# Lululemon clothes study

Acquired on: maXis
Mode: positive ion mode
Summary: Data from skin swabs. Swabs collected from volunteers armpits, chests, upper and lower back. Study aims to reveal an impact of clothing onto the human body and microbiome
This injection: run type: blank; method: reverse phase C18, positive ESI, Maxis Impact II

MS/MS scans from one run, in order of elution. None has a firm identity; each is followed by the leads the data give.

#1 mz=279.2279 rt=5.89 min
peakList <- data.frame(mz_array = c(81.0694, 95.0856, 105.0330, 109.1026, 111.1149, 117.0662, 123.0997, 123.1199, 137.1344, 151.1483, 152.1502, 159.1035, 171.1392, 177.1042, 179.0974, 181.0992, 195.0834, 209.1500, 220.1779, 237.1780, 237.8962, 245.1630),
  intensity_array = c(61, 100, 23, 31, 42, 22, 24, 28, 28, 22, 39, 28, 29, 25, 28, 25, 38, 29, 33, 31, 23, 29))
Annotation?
The ion is C18H31O2+. This scan alone may not settle the call.

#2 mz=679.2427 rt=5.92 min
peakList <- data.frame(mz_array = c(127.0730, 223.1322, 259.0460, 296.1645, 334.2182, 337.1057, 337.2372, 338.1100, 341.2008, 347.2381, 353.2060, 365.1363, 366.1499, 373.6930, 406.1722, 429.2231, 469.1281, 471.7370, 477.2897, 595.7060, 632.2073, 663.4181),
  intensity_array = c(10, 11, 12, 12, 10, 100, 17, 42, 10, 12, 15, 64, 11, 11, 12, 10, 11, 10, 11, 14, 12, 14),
  assignment = c(NA, NA, NA, NA, NA, NA, NA, NA, NA, NA, NA, NA, NA, NA, NA, NA, NA, NA, NA, NA, "C34H30N7O4S+", NA))
Identity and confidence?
Tentative composition C35H35N8O5S+. (p = 0.58).
Chance of each structure for C35H34N8O5S [M+H]+: [C-]#[N+]C(=Cc1cc2c(s1)-c1ccc(N(C)CCOC(=O)NCc3ccc(COc4nc(N)nc5nc[nH]c45)cc3)cc1C2(C)C)C(=O)OC: 0.31 | COC(=O)C(C#N)=Cc1cc2c(s1)-c1ccc(N(C)CCOC(=O)NCc3ccc(COc4nc(N)nc5nc[nH]c45)cc3)cc1C2(C)C: 0.11 | none of these: 0.58

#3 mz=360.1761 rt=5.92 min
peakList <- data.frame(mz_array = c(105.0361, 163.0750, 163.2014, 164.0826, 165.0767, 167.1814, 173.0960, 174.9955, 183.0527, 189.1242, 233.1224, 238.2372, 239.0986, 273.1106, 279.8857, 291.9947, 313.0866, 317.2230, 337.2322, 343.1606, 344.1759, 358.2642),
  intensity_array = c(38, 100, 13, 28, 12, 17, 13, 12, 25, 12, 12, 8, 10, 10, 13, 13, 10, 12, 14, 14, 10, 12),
  assignment = c(NA, "C10H11O2+", NA, NA, "C6H13O5+", NA, "C12H13O+", NA, NA, NA, NA, NA, NA, "C16H17O4+", NA, NA, NA, NA, NA, NA, NA, NA))
Identity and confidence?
C20H26NO5+; most likely C20H25NO5 as [M+H]+. No structure assigned. This scan alone may not settle the call. (p = 0.75)

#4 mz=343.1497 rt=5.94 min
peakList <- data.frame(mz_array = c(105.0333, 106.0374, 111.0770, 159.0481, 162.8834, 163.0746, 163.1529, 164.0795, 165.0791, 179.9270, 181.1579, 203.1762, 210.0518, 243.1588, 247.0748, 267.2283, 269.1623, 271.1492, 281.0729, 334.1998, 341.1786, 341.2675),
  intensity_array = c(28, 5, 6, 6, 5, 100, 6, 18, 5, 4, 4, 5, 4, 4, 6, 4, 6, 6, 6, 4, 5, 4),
  assignment = c("C7H5O+", NA, NA, NA, NA, "C10H11O2+", NA, NA, NA, NA, NA, NA, NA, NA, "C17H11O2+", NA, NA, NA, NA, NA, NA, NA))
Which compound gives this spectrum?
Tentatively Di(propylene glycol) dibenzoate, CC(COCC(C)OC(=O)c1ccccc1)OC(=O)c1ccccc1 (C20H22O5, [M+H]+). This scan alone may not settle the call. (p = 0.58).
Chance of each structure for C20H22O5 [M+H]+: Di(propylene glycol) dibenzoate, CC(COCC(C)OC(=O)c1ccccc1)OC(=O)c1ccccc1: 0.58 | 2-(2-benzoyloxypropoxy)propyl benzoate, CC(COC(=O)c1ccccc1)OCC(C)OC(=O)c1ccccc1: 0.07 | 3-(3-benzoyloxypropoxy)propyl benzoate, O=C(OCCCOCCCOC(=O)c1ccccc1)c1ccccc1: 0.04 | none of these: 0.31

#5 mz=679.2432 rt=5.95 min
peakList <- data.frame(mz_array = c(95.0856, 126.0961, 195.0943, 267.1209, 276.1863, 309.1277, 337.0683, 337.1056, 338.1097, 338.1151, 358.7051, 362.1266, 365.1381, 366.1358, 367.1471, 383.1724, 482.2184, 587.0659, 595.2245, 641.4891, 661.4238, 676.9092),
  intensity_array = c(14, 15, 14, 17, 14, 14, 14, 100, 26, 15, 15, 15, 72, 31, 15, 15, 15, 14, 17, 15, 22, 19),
  assignment = c("C7H11+", NA, NA, NA, NA, NA, NA, NA, NA, NA, NA, NA, NA, NA, NA, NA, NA, NA, NA, NA, NA, NA))
Identity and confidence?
Tentative composition C35H35N8O5S+. (p = 0.58).
Chance of each structure for C35H34N8O5S [M+H]+: [C-]#[N+]C(=Cc1cc2c(s1)-c1ccc(N(C)CCOC(=O)NCc3ccc(COc4nc(N)nc5nc[nH]c45)cc3)cc1C2(C)C)C(=O)OC: 0.31 | COC(=O)C(C#N)=Cc1cc2c(s1)-c1ccc(N(C)CCOC(=O)NCc3ccc(COc4nc(N)nc5nc[nH]c45)cc3)cc1C2(C)C: 0.07 | none of these: 0.62

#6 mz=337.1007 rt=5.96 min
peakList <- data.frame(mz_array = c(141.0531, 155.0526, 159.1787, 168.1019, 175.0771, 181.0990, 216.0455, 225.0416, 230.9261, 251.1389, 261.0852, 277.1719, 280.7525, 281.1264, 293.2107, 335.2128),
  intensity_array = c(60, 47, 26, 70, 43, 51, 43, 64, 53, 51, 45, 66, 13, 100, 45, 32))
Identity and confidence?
Tentative composition C18H18NaO5+. Another ion of the same compound would help confirm this.

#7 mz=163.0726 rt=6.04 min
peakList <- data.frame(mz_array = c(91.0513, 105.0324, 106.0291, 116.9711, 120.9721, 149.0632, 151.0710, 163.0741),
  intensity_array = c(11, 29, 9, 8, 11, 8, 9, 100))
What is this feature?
Tentative composition C8H12NaO2+.

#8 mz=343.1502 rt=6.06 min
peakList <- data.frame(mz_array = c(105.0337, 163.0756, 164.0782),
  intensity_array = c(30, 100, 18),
  assignment = c("C7H5O+", "C10H11O2+", NA))
Which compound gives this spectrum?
[M+H]+ of C20H22O5; a weak lead is Di(propylene glycol) dibenzoate, CC(COCC(C)OC(=O)c1ccccc1)OC(=O)c1ccccc1 or something close to it. This scan alone may not settle the call. (p = 0.70).
Chance of each structure for C20H22O5 [M+H]+: Di(propylene glycol) dibenzoate, CC(COCC(C)OC(=O)c1ccccc1)OC(=O)c1ccccc1: 0.41 | 2-(2-benzoyloxypropoxy)propyl benzoate, CC(COC(=O)c1ccccc1)OCC(C)OC(=O)c1ccccc1: 0.07 | 3-(3-benzoyloxypropoxy)propyl benzoate, O=C(OCCCOCCCOC(=O)c1ccccc1)c1ccccc1: 0.07 | none of these: 0.45
